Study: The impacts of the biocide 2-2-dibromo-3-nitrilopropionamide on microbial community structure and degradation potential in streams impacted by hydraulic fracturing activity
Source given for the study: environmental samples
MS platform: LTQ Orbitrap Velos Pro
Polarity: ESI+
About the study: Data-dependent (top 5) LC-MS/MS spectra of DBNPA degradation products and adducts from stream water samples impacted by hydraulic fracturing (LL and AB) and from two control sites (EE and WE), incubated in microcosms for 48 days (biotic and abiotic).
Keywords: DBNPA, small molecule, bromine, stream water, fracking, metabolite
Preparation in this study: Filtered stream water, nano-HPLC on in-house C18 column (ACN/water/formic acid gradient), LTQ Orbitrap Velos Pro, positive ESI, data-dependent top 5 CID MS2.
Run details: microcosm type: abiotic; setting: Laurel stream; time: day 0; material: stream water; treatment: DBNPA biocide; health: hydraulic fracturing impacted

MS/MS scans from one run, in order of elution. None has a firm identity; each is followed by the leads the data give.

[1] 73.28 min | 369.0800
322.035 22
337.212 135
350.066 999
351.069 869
Precursor loses H2O to 351.069. Candidate ion formulas, none certain: C13H19N2NaO7P+, score 0.10. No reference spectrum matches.

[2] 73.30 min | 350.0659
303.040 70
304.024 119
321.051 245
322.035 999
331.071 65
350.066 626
Precursor loses C2H4 to 322.035, C2H6O to 304.024. Formula: undetermined. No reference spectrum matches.

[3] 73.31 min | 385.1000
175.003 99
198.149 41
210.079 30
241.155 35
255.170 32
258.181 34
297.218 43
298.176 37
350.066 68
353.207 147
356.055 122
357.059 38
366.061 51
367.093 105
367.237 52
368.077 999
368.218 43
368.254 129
Candidate ion formulas, none certain: C12H22N2O10P+, score 0.51; C19H17N2O7+, score 0.31; C14H22KN2O8+, score 0.18. Under C12H22N2O10P+: fragment formulas: 368.077 C12H19NO10P+, 367.093 C12H20N2O9P+, 350.066 C12H17NO9P+, 198.149 C11H20NO2+. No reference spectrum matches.

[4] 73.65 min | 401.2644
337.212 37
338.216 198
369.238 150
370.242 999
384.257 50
Best ion formula, uncertain: C20H37N2O6+. Some main peaks are unassigned, so the spectrum may be mixed.

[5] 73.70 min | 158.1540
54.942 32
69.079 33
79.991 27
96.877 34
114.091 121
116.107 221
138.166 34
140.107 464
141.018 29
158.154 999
C9H20NO+; most likely C9H19NO as [M+H]+. No structure assigned.

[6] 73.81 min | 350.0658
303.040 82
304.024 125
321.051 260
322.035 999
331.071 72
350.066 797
Precursor loses C2H4 to 322.035, C2H6O to 304.024. Formula: undetermined. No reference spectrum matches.

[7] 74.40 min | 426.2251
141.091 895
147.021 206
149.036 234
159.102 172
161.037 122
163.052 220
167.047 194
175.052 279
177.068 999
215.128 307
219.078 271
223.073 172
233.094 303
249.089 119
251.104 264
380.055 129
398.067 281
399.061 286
Candidate ion formulas, none certain: C18H37NO8P+, score 0.08. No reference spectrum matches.

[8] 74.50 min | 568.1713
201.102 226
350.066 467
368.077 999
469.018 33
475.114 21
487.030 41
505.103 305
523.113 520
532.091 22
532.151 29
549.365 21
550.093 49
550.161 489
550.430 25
Precursor loses H2O to 550.161, C2H7N to 523.113. Candidate ion formulas, none certain: C31H26N3O8+, score 0.30. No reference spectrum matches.

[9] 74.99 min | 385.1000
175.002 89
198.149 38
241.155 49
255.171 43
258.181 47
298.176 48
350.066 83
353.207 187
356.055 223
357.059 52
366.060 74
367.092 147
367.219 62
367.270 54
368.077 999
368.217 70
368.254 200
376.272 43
Candidate ion formulas, none certain: C12H22N2O10P+, score 0.46; C19H17N2O7+, score 0.21; C17H18N2NaO7+, score 0.20. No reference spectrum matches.

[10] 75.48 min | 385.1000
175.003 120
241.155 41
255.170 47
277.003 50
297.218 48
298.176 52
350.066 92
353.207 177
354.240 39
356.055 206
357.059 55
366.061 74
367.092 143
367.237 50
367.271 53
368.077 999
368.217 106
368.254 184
Candidate ion formulas, none certain: C12H22N2O10P+, score 0.53; C19H17N2O7+, score 0.31; C17H18N2NaO7+, score 0.11. Under C12H22N2O10P+: peaks explained: 368.077 C12H19NO10P+, 367.092 C12H20N2O9P+, 350.066 C12H17NO9P+. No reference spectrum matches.

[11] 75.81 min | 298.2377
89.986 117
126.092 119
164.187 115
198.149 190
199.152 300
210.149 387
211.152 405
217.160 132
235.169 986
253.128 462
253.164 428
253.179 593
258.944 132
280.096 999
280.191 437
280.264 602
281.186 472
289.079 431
Best ion formula, uncertain: C17H32NO3+. Some main peaks are unassigned, so the spectrum may be mixed.

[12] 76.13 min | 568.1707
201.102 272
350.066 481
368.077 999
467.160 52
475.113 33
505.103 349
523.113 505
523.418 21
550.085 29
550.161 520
Precursor loses H2O to 550.161, C2H7N to 523.113. Candidate ion formulas, none certain: C27H32NNaO9P+, score 0.49; C31H26N3O8+, score 0.17; C28H32ClNNaO8+, score 0.11. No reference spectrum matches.

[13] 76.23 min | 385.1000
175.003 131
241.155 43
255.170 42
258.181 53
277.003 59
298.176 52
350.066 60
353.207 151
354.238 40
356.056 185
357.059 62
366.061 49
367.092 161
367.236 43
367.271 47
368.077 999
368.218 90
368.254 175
Candidate ion formulas, none certain: C19H17N2O7+, score 0.45; C14H22KN2O8+, score 0.21. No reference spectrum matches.

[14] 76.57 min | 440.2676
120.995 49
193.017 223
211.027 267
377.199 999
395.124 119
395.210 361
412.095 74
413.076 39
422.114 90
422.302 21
Precursor loses C2H7N to 395.210. Candidate ion formulas, none certain: C20H42NO7S+, score 0.40. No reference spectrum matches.

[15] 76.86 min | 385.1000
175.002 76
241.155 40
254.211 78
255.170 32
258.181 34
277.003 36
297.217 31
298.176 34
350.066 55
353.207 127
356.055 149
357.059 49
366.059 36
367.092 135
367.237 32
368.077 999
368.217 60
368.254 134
Candidate ion formulas, none certain: C12H22N2O10P+, score 0.36; C17H18N2NaO7+, score 0.22; C19H17N2O7+, score 0.21. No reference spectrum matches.

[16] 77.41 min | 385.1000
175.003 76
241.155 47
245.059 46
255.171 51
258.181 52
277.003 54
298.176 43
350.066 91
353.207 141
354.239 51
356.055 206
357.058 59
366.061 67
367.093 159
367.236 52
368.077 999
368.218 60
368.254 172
Candidate ion formulas, none certain: C19H17N2O7+, score 0.47; C14H22KN2O8+, score 0.20. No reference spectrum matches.

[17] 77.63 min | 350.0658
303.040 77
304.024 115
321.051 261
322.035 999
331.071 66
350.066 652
Precursor loses C2H4 to 322.035, C2H6O to 304.024. Formula: undetermined. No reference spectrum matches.

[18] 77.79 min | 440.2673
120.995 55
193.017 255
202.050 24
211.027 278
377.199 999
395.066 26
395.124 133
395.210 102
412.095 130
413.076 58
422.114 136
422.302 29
Precursor loses C2H7N to 395.210. Candidate ion formulas, none certain: C20H42NO7S+, score 0.36. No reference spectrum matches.

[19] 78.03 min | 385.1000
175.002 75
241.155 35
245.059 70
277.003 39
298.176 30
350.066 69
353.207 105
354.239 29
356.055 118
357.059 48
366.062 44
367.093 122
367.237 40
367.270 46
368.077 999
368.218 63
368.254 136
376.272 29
Candidate ion formulas, none certain: C12H22N2O10P+, score 0.49; C19H17N2O7+, score 0.30; C17H18N2NaO7+, score 0.12. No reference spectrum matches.

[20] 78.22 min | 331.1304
175.015 999 C6H8O4P+
181.026 54 C5H10O5P+
227.047 134 C10H12O4P+
231.078 290 C10H16O4P+
275.068 916 C11H16O6P+
Best ion formula, uncertain: C15H24O6P+. (p = 0.50).
Candidates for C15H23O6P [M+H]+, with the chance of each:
CCCCOP(=O)(OCC1(CO)COC1)Oc1ccccc1 (in silico) (0.15)
other (0.85)

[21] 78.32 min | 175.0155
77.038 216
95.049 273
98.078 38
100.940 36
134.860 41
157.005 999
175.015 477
Precursor loses H2O to 157.005, HPO3 to 95.049, H3PO4 to 77.038. Candidate ion formulas, none certain: C6H8O4P+, score 0.59; C7H8ClO3+, score 0.37. If right, neutral C6H7O4P, [M+H]+. Under C6H8O4P+: fragment formulas: 157.005 C6H6O3P+, 95.049 C6H7O+, 77.038 C6H5+. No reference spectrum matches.

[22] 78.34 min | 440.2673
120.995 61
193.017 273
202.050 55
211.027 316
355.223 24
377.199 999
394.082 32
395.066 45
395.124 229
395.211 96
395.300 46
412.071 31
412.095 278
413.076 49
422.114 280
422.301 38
Candidate ion formulas, none certain: C20H42NO7S+, score 0.25. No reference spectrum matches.

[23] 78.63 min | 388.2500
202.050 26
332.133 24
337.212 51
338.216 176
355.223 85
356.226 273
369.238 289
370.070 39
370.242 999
Best ion formula, uncertain: C19H35N2O6+. The selected precursor is its M+1 isotope peak.

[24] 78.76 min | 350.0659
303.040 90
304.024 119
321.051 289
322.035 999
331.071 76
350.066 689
Precursor loses C2H4 to 322.035, C2H6O to 304.024. Formula: undetermined. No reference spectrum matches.

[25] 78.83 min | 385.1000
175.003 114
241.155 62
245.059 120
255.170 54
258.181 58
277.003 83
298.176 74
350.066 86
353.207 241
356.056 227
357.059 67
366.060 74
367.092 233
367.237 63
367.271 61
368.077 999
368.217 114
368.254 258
Candidate ion formulas, none certain: C19H17N2O7+, score 0.47; C14H22KN2O8+, score 0.23. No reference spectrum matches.
